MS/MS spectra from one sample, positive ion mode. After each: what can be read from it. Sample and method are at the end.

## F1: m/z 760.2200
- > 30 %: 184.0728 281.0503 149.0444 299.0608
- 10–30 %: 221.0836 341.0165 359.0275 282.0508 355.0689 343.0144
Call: By mass alone: 149.0444 C5H9O5+. No formula scored well. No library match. tR 22.6 min.

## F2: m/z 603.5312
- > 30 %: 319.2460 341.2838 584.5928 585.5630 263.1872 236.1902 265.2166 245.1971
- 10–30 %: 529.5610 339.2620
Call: Ion formula probably C39H71O4+. Some main peaks are unassigned, so the spectrum may be mixed. tR 23.4 min.

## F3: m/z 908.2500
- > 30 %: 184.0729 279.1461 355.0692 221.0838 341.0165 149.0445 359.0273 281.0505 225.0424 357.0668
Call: By mass alone: 149.0445 C5H9O5+. No formula scored well. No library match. tR 24.0 min.

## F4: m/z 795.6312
- > 30 %: 612.5681 736.5599 [C41H80NNaO6P+ loss of C3H9N]
- 10–30 %: 613.5719 146.9816 [C2H5NaO4P+] 737.5634
- ≤ 10 %: 184.0731 572.5756
Call: Likely formula C44H89N2O6P ([M+Na]+, ion C44H89N2NaO6P+). Confidence 0.78. tR 22.5 min.

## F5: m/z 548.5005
- > 30 %: 107.0487 [C7H7O+] 149.0593 [C9H9O2+]
- 10–30 %: 163.1114 [C11H15O+]
- ≤ 10 %: 167.0700 [C9H11O3+] 530.5271 264.2699 205.1214 121.0646
Call: [M+NH4]+ of C35H62O3; probably Irganox 1076, CCCCCCCCCCCCCCCCCCOC(=O)CCc1cc(C(C)(C)C)c(O)c(C(C)(C)C)c1 or a near isomer. Confidence 0.81. tR 23.2 min.
Structure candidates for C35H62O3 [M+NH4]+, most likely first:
Irganox 1076, CCCCCCCCCCCCCCCCCCOC(=O)CCc1cc(C(C)(C)C)c(O)c(C(C)(C)C)c1 81%
something else 19%

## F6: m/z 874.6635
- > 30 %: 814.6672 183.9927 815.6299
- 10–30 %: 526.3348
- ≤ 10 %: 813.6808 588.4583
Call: The ion is C52H93NO7P+. This scan alone may not settle the call. tR 22.7 min.

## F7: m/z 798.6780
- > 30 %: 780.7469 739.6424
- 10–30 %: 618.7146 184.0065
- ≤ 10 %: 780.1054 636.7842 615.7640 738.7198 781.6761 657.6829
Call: Ion formula probably C47H92NO8+. This scan alone may not settle the call. tR 23.9 min.

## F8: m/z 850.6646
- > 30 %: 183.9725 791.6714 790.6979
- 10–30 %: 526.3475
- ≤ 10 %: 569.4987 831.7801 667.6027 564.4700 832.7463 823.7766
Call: The ion is C50H93NO7P+. This scan alone may not settle the call. tR 23.6 min.

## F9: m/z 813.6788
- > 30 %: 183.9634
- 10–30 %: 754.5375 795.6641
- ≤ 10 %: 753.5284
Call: Ion formula probably C47H94N2O6P+. This scan alone may not settle the call. Some main peaks are unassigned, so the spectrum may be mixed. tR 22.6 min.

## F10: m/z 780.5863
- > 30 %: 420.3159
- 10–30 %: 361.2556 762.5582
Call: Ion formula probably C45H83NO7P+. This scan alone may not settle the call. tR 22.8 min.

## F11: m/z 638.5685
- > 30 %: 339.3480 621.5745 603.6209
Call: Ion formula probably C39H76NO5+. tR 23.1 min.

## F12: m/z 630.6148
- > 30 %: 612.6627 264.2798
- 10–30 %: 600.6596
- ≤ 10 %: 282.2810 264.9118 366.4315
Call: The ion is C42H80NO2+. This scan alone may not settle the call. Some main peaks are unassigned, so the spectrum may be mixed. tR 24.3 min.

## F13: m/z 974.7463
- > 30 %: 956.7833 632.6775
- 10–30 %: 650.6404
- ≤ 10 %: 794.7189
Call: The ion is C54H104NO13+. This scan alone may not settle the call. Some main peaks are unassigned, so the spectrum may be mixed. tR 23.8 min.

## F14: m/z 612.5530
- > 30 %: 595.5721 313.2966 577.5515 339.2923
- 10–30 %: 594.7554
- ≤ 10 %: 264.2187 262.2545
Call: Reads as inorganic or metal-containing ion. Confidence 0.80. tR 23.1 min.

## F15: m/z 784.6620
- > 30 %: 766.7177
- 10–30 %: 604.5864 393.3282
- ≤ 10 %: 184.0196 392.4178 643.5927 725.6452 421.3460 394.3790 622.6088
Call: Ion formula probably C46H90NO8+. Some main peaks are unassigned, so the spectrum may be mixed. tR 23.3 min.

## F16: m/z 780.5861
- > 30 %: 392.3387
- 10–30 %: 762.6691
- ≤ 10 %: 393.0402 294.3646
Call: Ion formula probably C45H83NO7P+. tR 22.5 min.

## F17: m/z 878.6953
- > 30 %: 184.0285 [C8H9O3P+•]
- 10–30 %: 818.7185 819.7053
- ≤ 10 %: 597.5677 598.5455 595.5502 592.5291 [C37H70NO4+] 860.8015 859.8215
Call: Ion formula probably C52H97NO7P+. This scan alone may not settle the call. Confidence 0.75. tR 23.8 min.

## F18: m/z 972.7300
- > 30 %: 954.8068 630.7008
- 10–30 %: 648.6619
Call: Ion formula probably C54H102NO13+. This scan alone may not settle the call. Some main peaks are unassigned, so the spectrum may be mixed. tR 22.8 min.

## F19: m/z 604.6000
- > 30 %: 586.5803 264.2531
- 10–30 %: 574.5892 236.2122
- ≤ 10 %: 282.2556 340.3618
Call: Ion formula probably C40H78NO2+. Some main peaks are unassigned, so the spectrum may be mixed. tR 24.3 min.

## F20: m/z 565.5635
- > 30 %: 310.3097 [C20H40NO+] 282.2787 [C18H36NO+] 299.3053 [C18H39N2O+] 327.3363 [C20H43N2O+]
- 10–30 %: 281.2949 [C18H37N2+] 309.3260 [C20H41N2+]
Call: [M+H]+ of C36H72N2O2; probably N-[2-(hexadecanoylamino)ethyl]octadecanamide, CCCCCCCCCCCCCCCCCC(=O)NCCNC(=O)CCCCCCCCCCCCCCC or a near isomer. Confidence 0.73. tR 22.6 min.
Structure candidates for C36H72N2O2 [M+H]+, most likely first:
N-[2-(hexadecanoylamino)ethyl]octadecanamide, CCCCCCCCCCCCCCCCCC(=O)NCCNC(=O)CCCCCCCCCCCCCCC 73%
something else 27%

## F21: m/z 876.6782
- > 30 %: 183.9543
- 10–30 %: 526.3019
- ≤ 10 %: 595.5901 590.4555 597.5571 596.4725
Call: Ion formula probably C52H95NO7P+. This scan alone may not settle the call. Confidence 0.69. tR 23.5 min.

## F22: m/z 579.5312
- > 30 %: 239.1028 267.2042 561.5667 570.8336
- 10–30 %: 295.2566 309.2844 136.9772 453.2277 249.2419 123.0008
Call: The ion is C37H71O4+. This scan alone may not settle the call. tR 24.1 min.

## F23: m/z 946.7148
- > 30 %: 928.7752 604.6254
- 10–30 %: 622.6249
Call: The ion is C52H100NO13+. This scan alone may not settle the call. Some main peaks are unassigned, so the spectrum may be mixed. tR 22.9 min.

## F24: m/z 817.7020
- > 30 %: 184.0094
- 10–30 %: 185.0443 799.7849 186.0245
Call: Ion formula probably C47H96N2O6P+. What was isolated is the M+2 isotope of that ion. tR 24.1 min.

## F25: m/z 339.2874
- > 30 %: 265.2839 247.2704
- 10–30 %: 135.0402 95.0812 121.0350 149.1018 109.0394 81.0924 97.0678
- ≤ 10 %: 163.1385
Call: The ion is C21H39O3+. This scan alone may not settle the call. Some main peaks are unassigned, so the spectrum may be mixed. tR 23.1 min.

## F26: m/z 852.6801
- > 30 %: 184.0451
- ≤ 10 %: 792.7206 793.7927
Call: Ion formula probably C50H95NO7P+. This scan alone may not settle the call. tR 23.8 min.

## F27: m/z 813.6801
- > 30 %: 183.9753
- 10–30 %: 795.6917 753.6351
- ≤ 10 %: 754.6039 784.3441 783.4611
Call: Ion formula probably C47H94N2O6P+. This scan alone may not settle the call. tR 23.5 min.

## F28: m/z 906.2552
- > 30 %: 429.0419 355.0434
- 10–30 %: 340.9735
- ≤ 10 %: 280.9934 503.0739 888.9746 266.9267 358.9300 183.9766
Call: Reads as siloxane background ion. This scan alone may not settle the call. Confidence 0.93. tR 24.0 min.

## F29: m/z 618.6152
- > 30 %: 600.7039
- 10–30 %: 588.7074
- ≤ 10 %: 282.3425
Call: The ion is C41H80NO2+. This scan alone may not settle the call. Some main peaks are unassigned, so the spectrum may be mixed. tR 24.7 min.

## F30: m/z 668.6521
- > 30 %: 650.6432 [C42H84NO3+ loss of H2O] 300.2889 [C18H38NO2+] 282.2786 [C18H36NO+] 264.2680 [C18H34N+]
- 10–30 %: 318.2994 [C18H40NO3+] 632.6329 [C42H82NO2+ loss of 2 H2O] 368.3880 [C24H50NO+] 265.2521 [C18H33O+]
- ≤ 10 %: 252.2681 [C17H34N+] 651.6494
Call: Probably Cer 42:0;O3, C42H85NO4, as [M+H]+. Confidence 0.72. tR 24.7 min.

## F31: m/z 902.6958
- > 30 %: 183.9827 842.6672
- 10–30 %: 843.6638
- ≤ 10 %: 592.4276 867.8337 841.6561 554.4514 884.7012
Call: Ion formula probably C54H97NO7P+. This scan alone may not settle the call. Some main peaks are unassigned, so the spectrum may be mixed. tR 23.4 min.

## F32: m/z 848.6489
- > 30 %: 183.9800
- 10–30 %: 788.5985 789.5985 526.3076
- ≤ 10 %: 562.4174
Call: Ion formula probably C50H91NO7P+. This scan alone may not settle the call. tR 22.5 min.

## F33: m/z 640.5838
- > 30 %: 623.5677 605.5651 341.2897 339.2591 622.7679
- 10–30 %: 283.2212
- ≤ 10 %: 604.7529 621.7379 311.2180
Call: Ion formula probably C39H78NO5+. Some main peaks are unassigned, so the spectrum may be mixed. tR 24.1 min.

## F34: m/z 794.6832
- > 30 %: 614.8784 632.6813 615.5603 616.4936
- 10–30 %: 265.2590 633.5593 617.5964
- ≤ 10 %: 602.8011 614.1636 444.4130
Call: Ion formula probably C48H92NO7+. This scan alone may not settle the call. Some main peaks are unassigned, so the spectrum may be mixed. tR 24.2 min.

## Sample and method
Sample origin: Homo sapiens
Instrument: LTQ Velos ETD
Run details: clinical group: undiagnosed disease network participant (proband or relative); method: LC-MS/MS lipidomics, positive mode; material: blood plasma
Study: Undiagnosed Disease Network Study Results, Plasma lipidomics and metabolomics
